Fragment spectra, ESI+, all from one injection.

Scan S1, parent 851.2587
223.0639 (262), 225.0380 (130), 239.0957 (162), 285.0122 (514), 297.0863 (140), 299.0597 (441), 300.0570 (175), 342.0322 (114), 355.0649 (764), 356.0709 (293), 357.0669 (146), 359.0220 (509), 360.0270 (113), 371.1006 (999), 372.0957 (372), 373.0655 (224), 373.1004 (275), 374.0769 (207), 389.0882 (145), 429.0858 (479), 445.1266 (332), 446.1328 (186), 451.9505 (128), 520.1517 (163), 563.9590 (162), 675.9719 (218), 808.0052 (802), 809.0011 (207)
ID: Likely siloxane background ion. A better scan would help confirm this. Estimated probability 0.93. Retention 570 s.

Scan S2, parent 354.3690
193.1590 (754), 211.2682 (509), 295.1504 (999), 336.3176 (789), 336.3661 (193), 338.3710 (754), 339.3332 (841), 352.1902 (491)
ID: Tentative composition C23H48NO+. A better scan would help confirm this. Retention 571 s.

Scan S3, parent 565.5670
124.0819 (59), 165.0647 (83), 171.0993 (64), 181.1178 (101), 213.0667 (83), 233.1249 (60), 254.2964 (55), 267.1572 (82), 277.1003 (89), 281.3001 (325), 282.2759 (879, C18H36NO+), 283.2784 (208), 284.2780 (122), 300.2477 (55), 300.3043 (140), 309.3285 (213, C20H41N2+), 310.2665 (151), 310.3078 (463, C20H40NO+), 311.2851 (96), 327.3341 (200, C20H43N2O+), 393.1266 (80), 397.0984 (64), 412.1707 (85), 547.5703 (69), 548.5477 (76), 562.3423 (83), 563.3820 (69), 565.5631 (999, C36H73N2O2+ (precursor))
ID: Tentatively N-[2-(hexadecanoylamino)ethyl]octadecanamide, CCCCCCCCCCCCCCCCCC(=O)NCCNC(=O)CCCCCCCCCCCCCCC or a related isomer (C36H72N2O2, [M+H]+). A better scan would help confirm this. Estimated probability 0.69. Retention 586 s.
Structure candidates for C36H72N2O2 [M+H]+, most likely first: N-[2-(hexadecanoylamino)ethyl]octadecanamide, CCCCCCCCCCCCCCCCCC(=O)NCCNC(=O)CCCCCCCCCCCCCCC 0.69; not listed 0.31

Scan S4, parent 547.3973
113.1325 (122, C8H17+), 114.1299 (40), 165.0182 (37), 192.9772 (42), 193.0128 (361, C9H5O5+), 194.0170 (39), 211.0013 (49), 221.7873 (39), 285.0948 (36), 305.0668 (91), 305.1392 (999, C17H21O5+), 305.3527 (39), 306.1435 (247), 307.1515 (56, C17H23O5+), 308.2224 (29), 323.1087 (51), 323.1486 (461, C17H23O6+), 324.1317 (33), 324.1577 (59), 325.1693 (46), 375.9172 (48), 399.2168 (29), 399.2665 (29), 435.2742 (63, C25H39O6+), 436.2667 (60), 513.4103 (34), 545.3947 (32), 545.4680 (36)
ID: Likely formula C33H54O6 ([M+H]+, ion C33H55O6+). Estimated probability 0.94. Retention 592 s.
Structure candidates for C33H54O6 [M+H]+, most likely first: Tris(2-ethylhexyl)trimellitate, CCCCC(CC)COC(=O)c1ccc(C(=O)OCC(CC)CCCC)c(C(=O)OCC(CC)CCCC)c1 0.30; trioctyl benzene-1,2,4-tricarboxylate, CCCCCCCCOC(=O)c1ccc(C(=O)OCCCCCCCC)c(C(=O)OCCCCCCCC)c1 0.14; tris(6-methylheptyl) benzene-1,2,4-tricarboxylate, CC(C)CCCCCOC(=O)c1ccc(C(=O)OCCCCCC(C)C)c(C(=O)OCCCCCC(C)C)c1 0.09; trioctan-2-yl benzene-1,2,4-tricarboxylate, CCCCCCC(C)OC(=O)c1ccc(C(=O)OC(C)CCCCCC)c(C(=O)OC(C)CCCCCC)c1 0.04; not listed 0.43

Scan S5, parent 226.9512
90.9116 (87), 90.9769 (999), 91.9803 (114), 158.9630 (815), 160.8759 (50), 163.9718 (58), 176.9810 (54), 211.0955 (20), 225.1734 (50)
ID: Likely inorganic or metal-containing ion. Estimated probability 0.80. Retention 596 s.

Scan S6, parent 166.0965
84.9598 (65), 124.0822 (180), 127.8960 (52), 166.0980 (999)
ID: The ion is C8H12N3O+. A better scan would help confirm this. Retention 596 s.

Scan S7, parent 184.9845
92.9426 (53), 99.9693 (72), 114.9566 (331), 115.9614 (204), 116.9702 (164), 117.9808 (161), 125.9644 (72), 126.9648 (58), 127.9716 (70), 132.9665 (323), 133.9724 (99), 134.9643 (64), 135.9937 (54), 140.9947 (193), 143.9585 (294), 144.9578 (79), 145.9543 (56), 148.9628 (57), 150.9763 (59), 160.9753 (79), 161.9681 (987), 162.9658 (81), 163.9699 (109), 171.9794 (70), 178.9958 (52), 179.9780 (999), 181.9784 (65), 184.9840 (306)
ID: Likely inorganic or metal-containing ion. Estimated probability 0.80. Retention 597 s.

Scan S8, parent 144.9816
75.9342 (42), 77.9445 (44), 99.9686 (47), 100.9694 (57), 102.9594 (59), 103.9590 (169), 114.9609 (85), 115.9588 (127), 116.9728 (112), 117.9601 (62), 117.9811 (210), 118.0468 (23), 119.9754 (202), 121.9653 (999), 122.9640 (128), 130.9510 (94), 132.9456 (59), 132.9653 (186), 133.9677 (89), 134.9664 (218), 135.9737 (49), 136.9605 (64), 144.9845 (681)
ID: Tentative composition C5H2N2NaS+. A better scan would help confirm this. Much of the strong signal is not assigned to this ion. Retention 597 s.

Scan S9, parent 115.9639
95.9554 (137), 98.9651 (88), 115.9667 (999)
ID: Likely inorganic or metal-containing ion. A better scan would help confirm this. Estimated probability 0.78. Retention 597 s.

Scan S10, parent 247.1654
95.0778 (50), 124.0588 (51), 124.0884 (999, C6H10N3+), 125.0651 (119), 125.0916 (61), 125.9236 (37), 158.0287 (45), 165.1141 (51, C8H13N4+ loss of C4H6N2), 178.8582 (68), 181.9651 (37), 182.9649 (70), 189.1117 (214, C10H13N4+ loss of C2H6N2), 205.9714 (55), 207.1270 (58), 231.0239 (52), 235.8869 (67), 237.8662 (36), 247.1659 (546, C12H19N6+ (precursor))
ID: The ion is C12H19N6+. A better scan would help confirm this. Estimated probability 0.97. Retention 597 s.

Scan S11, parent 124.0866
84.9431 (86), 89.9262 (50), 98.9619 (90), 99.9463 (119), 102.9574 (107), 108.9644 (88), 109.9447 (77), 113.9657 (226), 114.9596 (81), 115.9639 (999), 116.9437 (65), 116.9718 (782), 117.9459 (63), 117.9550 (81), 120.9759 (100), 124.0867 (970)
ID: Tentative composition C6H10N3+. Much of the strong signal is not assigned to this ion. Retention 598 s.

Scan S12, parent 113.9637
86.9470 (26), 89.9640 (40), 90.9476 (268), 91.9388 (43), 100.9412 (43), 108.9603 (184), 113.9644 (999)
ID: Reads as iron adduct ion (FeC2H4NO+). Estimated probability 0.96. Retention 600 s.

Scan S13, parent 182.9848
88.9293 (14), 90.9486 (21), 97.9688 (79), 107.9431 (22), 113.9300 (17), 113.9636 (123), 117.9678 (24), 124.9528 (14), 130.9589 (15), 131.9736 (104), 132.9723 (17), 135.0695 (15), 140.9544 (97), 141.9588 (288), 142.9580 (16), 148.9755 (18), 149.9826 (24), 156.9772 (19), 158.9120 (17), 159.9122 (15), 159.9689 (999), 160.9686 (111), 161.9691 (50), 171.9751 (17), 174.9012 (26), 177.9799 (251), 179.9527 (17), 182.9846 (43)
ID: Likely inorganic or metal-containing ion. Estimated probability 0.80. Retention 600 s.

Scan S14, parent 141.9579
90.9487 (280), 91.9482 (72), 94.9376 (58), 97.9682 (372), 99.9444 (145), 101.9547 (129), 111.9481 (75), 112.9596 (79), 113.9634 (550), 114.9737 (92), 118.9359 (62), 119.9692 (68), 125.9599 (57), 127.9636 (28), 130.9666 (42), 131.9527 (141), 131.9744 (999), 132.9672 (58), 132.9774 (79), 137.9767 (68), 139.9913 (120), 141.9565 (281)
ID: Likely inorganic or metal-containing ion. A better scan would help confirm this. Estimated probability 0.78. Retention 600 s.

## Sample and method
Organism or sample type: Staphylococcus hominis
MS platform: maXis
Extract: methanol
Medium: Tryptic Soy Broth
Setting: healthy human skin isolate
Material: bacterial culture supernatant extract
Study: Staphylococcus healthy skin isolates
Repository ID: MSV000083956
